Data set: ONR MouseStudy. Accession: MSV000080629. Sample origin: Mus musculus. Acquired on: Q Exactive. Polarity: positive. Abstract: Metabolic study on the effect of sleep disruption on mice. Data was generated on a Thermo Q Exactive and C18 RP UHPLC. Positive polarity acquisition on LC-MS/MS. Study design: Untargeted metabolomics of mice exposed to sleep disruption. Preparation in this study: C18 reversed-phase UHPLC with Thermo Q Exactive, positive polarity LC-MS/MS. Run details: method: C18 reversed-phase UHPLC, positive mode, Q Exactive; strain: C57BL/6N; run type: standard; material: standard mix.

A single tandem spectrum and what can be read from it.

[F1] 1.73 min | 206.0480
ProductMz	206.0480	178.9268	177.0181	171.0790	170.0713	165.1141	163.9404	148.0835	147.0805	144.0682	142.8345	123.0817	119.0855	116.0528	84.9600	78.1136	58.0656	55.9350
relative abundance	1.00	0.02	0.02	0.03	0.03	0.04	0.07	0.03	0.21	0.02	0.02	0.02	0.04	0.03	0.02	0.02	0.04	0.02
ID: Losses from the precursor: HCl to 170.0713. Small ions: 58.0656 C3H8N+. No formula scored well. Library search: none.
